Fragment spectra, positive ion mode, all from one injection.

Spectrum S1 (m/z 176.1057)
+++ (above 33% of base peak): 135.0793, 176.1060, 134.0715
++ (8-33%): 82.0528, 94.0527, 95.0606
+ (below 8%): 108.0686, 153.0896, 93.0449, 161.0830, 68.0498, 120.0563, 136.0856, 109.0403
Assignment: Ion formula probably C9H15NNaO+. Another ion of the same compound would help confirm this. RT 421 s.

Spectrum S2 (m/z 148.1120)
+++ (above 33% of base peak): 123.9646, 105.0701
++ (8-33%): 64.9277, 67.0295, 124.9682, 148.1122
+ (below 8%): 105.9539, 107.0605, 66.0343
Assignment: Ion formula C10H14N+; adduct and structure open. A better scan would help confirm this. Some main peaks are unassigned, so the spectrum may be mixed. RT 421 s.

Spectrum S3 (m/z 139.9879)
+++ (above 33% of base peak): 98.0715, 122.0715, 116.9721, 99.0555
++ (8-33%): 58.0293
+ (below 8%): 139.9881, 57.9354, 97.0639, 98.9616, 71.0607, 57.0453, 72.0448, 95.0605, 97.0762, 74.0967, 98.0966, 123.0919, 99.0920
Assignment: Likely inorganic or metal-containing ion. A better scan would help confirm this. Confidence 0.78. RT 422 s.

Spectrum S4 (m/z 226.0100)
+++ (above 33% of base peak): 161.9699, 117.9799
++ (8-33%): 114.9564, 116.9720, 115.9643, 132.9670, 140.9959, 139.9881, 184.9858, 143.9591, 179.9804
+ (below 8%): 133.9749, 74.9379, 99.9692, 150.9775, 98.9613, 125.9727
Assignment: Likely inorganic or metal-containing ion. Confidence 0.80. RT 422 s.

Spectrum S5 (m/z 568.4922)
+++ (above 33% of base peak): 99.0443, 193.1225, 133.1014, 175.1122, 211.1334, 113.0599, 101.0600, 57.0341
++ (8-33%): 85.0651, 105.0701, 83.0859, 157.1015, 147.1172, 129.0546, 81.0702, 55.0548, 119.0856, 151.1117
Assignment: Tentative formulas, best first: C34H66NO5+ (score 0.77, explains 100%). The first would be C34H62O5 as [M+NH4]+. If C34H66NO5+: fragment formulas: 193.1225 C12H17O2+, 99.0443 C5H7O2+. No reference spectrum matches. RT 423 s.

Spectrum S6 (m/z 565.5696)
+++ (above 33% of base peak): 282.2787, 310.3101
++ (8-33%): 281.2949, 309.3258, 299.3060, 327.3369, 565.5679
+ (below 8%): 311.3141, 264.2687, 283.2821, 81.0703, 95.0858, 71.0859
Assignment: [M+H]+ of C36H72N2O2; probably N-[2-(hexadecanoylamino)ethyl]octadecanamide, CCCCCCCCCCCCCCCCCC(=O)NCCNC(=O)CCCCCCCCCCCCCCC or a near isomer. Likely class: Fatty Acyls. Confidence 0.73. RT 424 s.
Ranked candidates for C36H72N2O2 [M+H]+: N-[2-(hexadecanoylamino)ethyl]octadecanamide, CCCCCCCCCCCCCCCCCC(=O)NCCNC(=O)CCCCCCCCCCCCCCC (0.73); other (0.27)

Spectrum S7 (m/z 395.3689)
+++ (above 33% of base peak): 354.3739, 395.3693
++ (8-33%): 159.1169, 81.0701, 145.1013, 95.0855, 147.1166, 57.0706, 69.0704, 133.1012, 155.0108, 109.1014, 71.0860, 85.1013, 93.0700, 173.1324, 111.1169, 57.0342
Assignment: Ion formula probably C29H47+. Confidence 0.57. RT 424 s.

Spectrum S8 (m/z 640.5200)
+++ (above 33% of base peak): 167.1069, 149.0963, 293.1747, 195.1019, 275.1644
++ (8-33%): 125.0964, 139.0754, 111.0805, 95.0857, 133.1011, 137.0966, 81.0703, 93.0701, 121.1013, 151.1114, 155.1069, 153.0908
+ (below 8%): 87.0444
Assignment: Fragments with one fitting formula: 137.0966 C9H13O+, 95.0857 C7H11+, 93.0701 C7H9+, 87.0444 C4H7O2+, 81.0703 C6H9+. No formula scored well. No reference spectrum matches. RT 428 s.

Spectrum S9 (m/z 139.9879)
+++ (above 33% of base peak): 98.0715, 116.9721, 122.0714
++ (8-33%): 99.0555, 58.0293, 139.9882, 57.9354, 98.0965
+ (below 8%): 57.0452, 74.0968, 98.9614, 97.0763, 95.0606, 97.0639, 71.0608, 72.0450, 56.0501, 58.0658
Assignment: Likely inorganic or metal-containing ion. A better scan would help confirm this. Confidence 0.78. RT 433 s.

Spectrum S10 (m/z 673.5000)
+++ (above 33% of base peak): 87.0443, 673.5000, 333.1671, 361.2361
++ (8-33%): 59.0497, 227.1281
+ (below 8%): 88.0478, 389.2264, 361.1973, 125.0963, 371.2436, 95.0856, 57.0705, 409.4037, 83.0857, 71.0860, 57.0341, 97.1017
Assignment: Fragments with one fitting formula: 87.0443 C4H7O2+, 59.0497 C3H7O+. Tentative formulas, best first: C39H70NaO7+ (score 0.10, explains 91%). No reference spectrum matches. RT 433 s.

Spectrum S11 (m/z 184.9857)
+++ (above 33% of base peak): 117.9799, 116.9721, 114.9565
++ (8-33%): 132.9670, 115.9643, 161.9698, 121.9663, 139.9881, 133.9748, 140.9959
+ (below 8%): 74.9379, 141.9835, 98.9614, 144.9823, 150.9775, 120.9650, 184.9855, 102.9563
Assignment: Likely inorganic or metal-containing ion. Confidence 0.80. RT 433 s.

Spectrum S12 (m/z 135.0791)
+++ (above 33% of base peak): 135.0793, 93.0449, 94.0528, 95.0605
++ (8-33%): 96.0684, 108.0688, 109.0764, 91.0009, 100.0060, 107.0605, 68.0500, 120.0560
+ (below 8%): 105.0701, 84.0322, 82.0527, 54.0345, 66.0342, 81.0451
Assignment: Losses from the precursor: HCN to 108.0688. Fragments with one fitting formula: 107.0605 C6H7N2+, 105.0701 C8H9+, 95.0605 C5H7N2+, 93.0449 C5H5N2+, 68.0500 C4H6N+. No formula scored well. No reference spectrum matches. RT 434 s.

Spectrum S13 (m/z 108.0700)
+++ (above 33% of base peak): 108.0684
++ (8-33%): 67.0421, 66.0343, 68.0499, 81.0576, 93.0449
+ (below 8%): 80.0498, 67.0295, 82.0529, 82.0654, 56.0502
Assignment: Fragments with one fitting formula: 93.0449 C5H5N2+, 80.0498 C5H6N+, 68.0499 C4H6N+, 67.0295 C3H3N2+, 66.0343 C4H4N+. No formula scored well. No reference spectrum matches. RT 435 s.

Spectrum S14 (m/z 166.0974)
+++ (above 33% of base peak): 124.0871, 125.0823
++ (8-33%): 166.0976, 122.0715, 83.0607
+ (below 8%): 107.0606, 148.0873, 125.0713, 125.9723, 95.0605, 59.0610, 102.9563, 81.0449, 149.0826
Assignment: Losses from the precursor: C2H2O to 124.0871. Ion C8H12N3O+, likely [M+H]+ of C8H11N3O; structure open. Confidence 0.87. RT 438 s.
Ranked candidates for C8H11N3O [M+H]+: N-[(2-methylpyrimidin-4-yl)methyl]acetamide, CC(=O)NCc1ccnc(C)n1 (0.05); CC(=O)Cc1cnc(C)nc1N (in silico) (0.05); Cc1ncc(CCC=O)c(N)n1 (in silico) (0.03); other (0.87)

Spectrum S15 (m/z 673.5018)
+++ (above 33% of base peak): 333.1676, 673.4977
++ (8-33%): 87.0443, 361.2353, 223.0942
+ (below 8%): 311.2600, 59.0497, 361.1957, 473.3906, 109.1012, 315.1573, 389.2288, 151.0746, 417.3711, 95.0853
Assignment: Fragments with one fitting formula: 87.0443 C4H7O2+. Tentative formulas, best first: C39H70NaO7+ (score 0.17, explains 84%). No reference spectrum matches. RT 443 s.

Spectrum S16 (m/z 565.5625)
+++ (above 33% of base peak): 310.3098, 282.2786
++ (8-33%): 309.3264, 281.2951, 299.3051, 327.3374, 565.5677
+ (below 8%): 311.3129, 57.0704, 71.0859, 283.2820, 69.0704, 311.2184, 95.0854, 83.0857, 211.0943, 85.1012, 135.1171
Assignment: Main product ions: 327.3374 C20H43N2O+, 310.3098 C20H40NO+, 309.3264 C20H41N2+, 299.3051 C18H39N2O+, 282.2786 C18H36NO+, 281.2951 C18H37N2+. [M+H]+ of C36H72N2O2; probably N-[2-(hexadecanoylamino)ethyl]octadecanamide, CCCCCCCCCCCCCCCCCC(=O)NCCNC(=O)CCCCCCCCCCCCCCC or a near isomer. Confidence 0.72. RT 446 s.
Ranked candidates for C36H72N2O2 [M+H]+: N-[2-(hexadecanoylamino)ethyl]octadecanamide, CCCCCCCCCCCCCCCCCC(=O)NCCNC(=O)CCCCCCCCCCCCCCC (0.72); other (0.28)

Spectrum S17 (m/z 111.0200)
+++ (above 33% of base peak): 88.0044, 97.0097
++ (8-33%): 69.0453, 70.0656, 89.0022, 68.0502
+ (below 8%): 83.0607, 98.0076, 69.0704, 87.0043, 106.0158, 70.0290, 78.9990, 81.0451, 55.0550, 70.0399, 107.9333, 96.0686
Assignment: No formula scored well. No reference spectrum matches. RT 448 s.

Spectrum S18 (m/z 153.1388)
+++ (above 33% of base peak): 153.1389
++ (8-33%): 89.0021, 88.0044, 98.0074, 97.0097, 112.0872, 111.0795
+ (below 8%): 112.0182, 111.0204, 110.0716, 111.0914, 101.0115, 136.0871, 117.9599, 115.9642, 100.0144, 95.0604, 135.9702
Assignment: Losses from the precursor: C3H6 to 111.0914. Ion formula C9H17N2+; adduct and structure open. A better scan would help confirm this. RT 451 s.

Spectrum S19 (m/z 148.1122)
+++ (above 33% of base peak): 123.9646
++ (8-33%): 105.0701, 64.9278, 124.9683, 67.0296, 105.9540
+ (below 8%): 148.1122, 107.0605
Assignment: Ion formula probably C10H14N+. The call may need more than this one scan. Some main peaks are unassigned, so the spectrum may be mixed. RT 452 s.

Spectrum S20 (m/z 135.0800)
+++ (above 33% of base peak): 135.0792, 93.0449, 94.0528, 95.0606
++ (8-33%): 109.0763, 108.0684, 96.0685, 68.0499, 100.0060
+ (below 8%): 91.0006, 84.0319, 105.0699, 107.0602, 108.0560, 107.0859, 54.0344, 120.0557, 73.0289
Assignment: Losses from the precursor: HCN to 108.0684. Fragments with one fitting formula: 107.0602 C6H7N2+, 105.0699 C8H9+, 95.0606 C5H7N2+, 93.0449 C5H5N2+, 68.0499 C4H6N+. No formula scored well. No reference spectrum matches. RT 452 s.

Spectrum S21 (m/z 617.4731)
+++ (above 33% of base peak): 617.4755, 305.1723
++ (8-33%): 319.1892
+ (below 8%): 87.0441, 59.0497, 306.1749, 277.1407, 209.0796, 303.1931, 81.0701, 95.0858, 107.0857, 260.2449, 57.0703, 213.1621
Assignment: Fragments with one fitting formula: 87.0441 C4H7O2+, 59.0497 C3H7O+. No formula scored well. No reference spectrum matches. RT 453 s.

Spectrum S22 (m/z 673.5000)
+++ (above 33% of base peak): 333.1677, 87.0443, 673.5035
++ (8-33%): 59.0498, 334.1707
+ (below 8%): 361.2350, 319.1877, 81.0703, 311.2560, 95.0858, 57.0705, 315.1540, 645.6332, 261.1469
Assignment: Fragments with one fitting formula: 87.0443 C4H7O2+, 59.0498 C3H7O+. Tentative formulas, best first: C39H70NaO7+ (score 0.13, explains 90%). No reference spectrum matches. RT 454 s.

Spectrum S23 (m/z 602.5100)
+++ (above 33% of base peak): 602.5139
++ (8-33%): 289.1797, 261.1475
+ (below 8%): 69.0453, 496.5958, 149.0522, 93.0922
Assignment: Ion formula C36H69NNaO4+; adduct and structure open. Another ion of the same compound would help confirm this. RT 459 s.

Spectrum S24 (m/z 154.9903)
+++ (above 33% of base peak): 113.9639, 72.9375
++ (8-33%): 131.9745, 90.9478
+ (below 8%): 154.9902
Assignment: Likely inorganic or metal-containing ion. Confidence 0.80. RT 464 s.

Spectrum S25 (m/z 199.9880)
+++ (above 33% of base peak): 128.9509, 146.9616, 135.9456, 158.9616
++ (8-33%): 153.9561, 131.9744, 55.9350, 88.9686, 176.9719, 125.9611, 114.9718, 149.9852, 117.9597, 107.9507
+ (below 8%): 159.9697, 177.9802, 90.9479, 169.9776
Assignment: Likely inorganic or metal-containing ion. Confidence 0.80. RT 468 s.

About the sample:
Species: Homo sapiens
Instrument: Q Exactive
Study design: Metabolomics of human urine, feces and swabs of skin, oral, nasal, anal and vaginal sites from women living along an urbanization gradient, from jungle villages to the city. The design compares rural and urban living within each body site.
Method: C18 positive ESI, Q Exactive
Extract: ethanol-water (9:1)
Material: vagina
Clinical group: healthy
Study: Amerindians UrbanizationGradient
Repository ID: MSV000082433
